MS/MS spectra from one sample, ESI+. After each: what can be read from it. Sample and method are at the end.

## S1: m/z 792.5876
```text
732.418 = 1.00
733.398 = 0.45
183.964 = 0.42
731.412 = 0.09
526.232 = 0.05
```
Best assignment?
Best ion formula, uncertain: C46H83NO7P+. Some main peaks are unassigned, so the spectrum may be mixed. Elutes at 1194 s.

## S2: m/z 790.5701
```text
731.498 = 1.00 C41H73NaO7P+ loss of C3H9N
607.505 = 0.80
146.982 = 0.56 C2H5NaO4P+
585.524 = 0.29 C39H69O3+
790.570 = 0.06 C44H82NNaO7P+ precursor
```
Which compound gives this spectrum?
Likely formula C44H82NO7P ([M+Na]+, ion C44H82NNaO7P+). Class: Glycerophospholipids. Confidence 0.75. Elutes at 1196 s.

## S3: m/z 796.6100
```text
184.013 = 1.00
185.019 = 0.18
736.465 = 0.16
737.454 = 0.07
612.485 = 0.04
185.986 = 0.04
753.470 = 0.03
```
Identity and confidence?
Tentatively the lipid PC 38:3 (C46H86NO8P, [M+H-H2O]+). What was isolated is the M+2 isotope of that ion. Confidence 0.60. Elutes at 1203 s.

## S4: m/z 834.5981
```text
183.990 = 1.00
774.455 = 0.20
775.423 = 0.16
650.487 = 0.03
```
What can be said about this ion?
Best ion formula, uncertain: C48H85NO8P+. This scan alone may not settle the call. Some main peaks are unassigned, so the spectrum may be mixed. Elutes at 1205 s.

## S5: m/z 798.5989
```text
184.037 = 1.00 C4H11NO5P+
674.502 = 0.47
673.498 = 0.46
185.050 = 0.05
186.108 = 0.04
762.395 = 0.03
```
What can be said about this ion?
Best ion formula, uncertain: C45H85NO8P+. This scan alone may not settle the call. Confidence 0.70. Elutes at 1207 s.

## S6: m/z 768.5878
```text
184.001 = 1.00 C3H7NO6P+
708.459 = 0.15
627.448 = 0.15
709.459 = 0.09
502.243 = 0.08
```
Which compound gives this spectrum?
Tentatively the lipid PC 36:2 (C44H84NO8P, [M+H-H2O]+). Confidence 0.59. Elutes at 1210 s.

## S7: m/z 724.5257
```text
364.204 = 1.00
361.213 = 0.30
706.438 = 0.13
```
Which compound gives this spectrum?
Best ion formula, uncertain: C41H75NO7P+. Elutes at 1213 s.

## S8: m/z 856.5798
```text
673.515 = 1.00
146.982 = 0.32 C2H5NaO4P+
651.534 = 0.20
797.508 = 0.17 C45H75NaO8P+ loss of C3H9N
513.237 = 0.04 C27H39NaO6P+
```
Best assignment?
Tentatively the lipid PC 40:6 (C48H84NO8P, [M+Na]+). Confidence 0.61. Elutes at 1216 s.

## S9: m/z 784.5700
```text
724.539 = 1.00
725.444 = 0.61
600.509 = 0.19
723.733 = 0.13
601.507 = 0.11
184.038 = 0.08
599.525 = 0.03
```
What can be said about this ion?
Likely the lipid PC 34:1 (C42H82NO8P, [M+Na]+). What was isolated is the M+2 isotope of that ion. Confidence 0.75. Elutes at 1233 s.

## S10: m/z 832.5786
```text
649.516 = 1.00
146.982 = 0.38 C2H5NaO4P+
773.509 = 0.17 C43H75NaO8P+ loss of C3H9N
627.534 = 0.15
341.305 = 0.07 C21H41O3+
832.582 = 0.05 C46H84NNaO8P+ precursor
489.237 = 0.04 C25H39NaO6P+
```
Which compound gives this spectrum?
Tentatively the lipid PC 38:4 (C46H84NO8P, [M+Na]+). Confidence 0.50. Elutes at 1237 s.

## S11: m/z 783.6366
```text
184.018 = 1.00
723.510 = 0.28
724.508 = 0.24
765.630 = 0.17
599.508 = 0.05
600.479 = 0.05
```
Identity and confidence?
Likely the lipid SM 40:3;O2 (C45H87N2O6P, [M+H]+). This scan alone may not settle the call. Confidence 0.80. Elutes at 1240 s.

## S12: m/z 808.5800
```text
625.516 = 1.00
749.508 = 0.66 C41H75NaO8P+ loss of C3H9N
146.982 = 0.55 C2H5NaO4P+
808.582 = 0.42 C44H84NNaO8P+ precursor
603.535 = 0.30 C39H71O4+
626.521 = 0.04
465.237 = 0.04
```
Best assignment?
Ion formula C44H84NNaO8P+; adduct and structure open. Class: Glycerophospholipids. Confidence 0.95. Elutes at 1248 s.

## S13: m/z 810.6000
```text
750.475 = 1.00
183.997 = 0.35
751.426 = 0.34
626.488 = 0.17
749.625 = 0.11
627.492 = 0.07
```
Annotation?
Ion formula C46H85NO8P+; adduct and structure open. This scan alone may not settle the call. Some main peaks are unassigned, so the spectrum may be mixed. Elutes at 1264 s.

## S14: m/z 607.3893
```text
495.265 = 1.00 C30H40O4P+
551.328 = 0.29 C34H48O4P+ loss of C4H8
439.202 = 0.23 C26H32O4P+
```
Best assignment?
Likely formula C38H55O4P ([M+H]+, ion C38H56O4P+). Class: Organic phosphoric acids and derivatives. Confidence 0.88. Elutes at 1265 s.
Structure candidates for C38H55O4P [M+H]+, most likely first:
- CC(C)(C)c1ccc(OP(=O)(Oc2ccc(C(C)(C)C)cc2C(C)(C)C)Oc2ccc(C(C)(C)C)cc2C(C)(C)C)cc1 (in silico): 0.16
- (2-tert-butylphenyl) bis(2,4-ditert-butylphenyl) phosphate, CC(C)(C)c1ccc(OP(=O)(Oc2ccccc2C(C)(C)C)Oc2ccc(C(C)(C)C)cc2C(C)(C)C)c(C(C)(C)C)c1: 0.04
- none of these: 0.80

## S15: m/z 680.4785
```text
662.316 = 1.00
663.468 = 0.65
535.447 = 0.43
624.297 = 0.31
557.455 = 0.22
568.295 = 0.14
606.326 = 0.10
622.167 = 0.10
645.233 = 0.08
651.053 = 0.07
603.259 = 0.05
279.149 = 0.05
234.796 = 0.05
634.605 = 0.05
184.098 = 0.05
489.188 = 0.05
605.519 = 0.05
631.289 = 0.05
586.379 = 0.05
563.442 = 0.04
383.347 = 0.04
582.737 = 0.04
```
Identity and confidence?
Best ion formula, uncertain: C42H67NO4P+. This ion alone may not settle the call. Some main peaks are unassigned, so the spectrum may be mixed. Elutes at 1267 s.

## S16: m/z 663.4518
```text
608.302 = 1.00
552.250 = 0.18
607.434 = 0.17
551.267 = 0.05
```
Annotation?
Ion formula C42H64O4P+; adduct and structure open. This scan alone may not settle the call. Some main peaks are unassigned, so the spectrum may be mixed. Elutes at 1269 s.

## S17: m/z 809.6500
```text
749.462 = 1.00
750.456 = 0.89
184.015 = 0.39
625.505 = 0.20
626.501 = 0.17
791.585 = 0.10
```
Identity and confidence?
Best ion formula, uncertain: C47H90N2O6P+. This scan alone may not settle the call. Some main peaks are unassigned, so the spectrum may be mixed. Elutes at 1269 s.

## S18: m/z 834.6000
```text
651.531 = 1.00
775.524 = 0.59 C43H77NaO8P+ loss of C3H9N
146.982 = 0.39 C2H5NaO4P+
834.598 = 0.34 C46H86NNaO8P+ precursor
629.550 = 0.23 C41H73O4+
```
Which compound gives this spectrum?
Best ion formula, uncertain: C46H86NNaO8P+. Class: Glycerophospholipids. Confidence 0.59. Elutes at 1286 s.

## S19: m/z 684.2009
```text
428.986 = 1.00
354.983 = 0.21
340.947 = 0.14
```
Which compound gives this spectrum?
Likely siloxane background ion. This scan alone may not settle the call. Confidence 0.93. Elutes at 1291 s.

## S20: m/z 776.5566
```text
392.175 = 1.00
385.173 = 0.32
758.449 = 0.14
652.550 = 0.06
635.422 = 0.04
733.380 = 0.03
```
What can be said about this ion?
Tentatively the lipid PE 40:5 (C45H80NO8P, [M+H-H2O]+). Confidence 0.53. Elutes at 1293 s.

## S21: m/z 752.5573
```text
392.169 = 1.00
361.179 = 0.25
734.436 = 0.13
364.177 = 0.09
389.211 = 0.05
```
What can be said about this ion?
Best ion formula, uncertain: C43H79NO7P+. Elutes at 1294 s.

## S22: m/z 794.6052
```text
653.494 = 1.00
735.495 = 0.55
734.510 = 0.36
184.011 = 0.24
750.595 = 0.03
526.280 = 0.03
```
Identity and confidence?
Ion formula C44H86NNaO7P+; adduct and structure open. This scan alone may not settle the call. Elutes at 1296 s.

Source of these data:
Species: Homo sapiens
Mass spectrometer: LTQ Velos ETD
Clinical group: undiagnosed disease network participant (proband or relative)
Material: blood plasma
Method: LC-MS/MS lipidomics, positive mode
Data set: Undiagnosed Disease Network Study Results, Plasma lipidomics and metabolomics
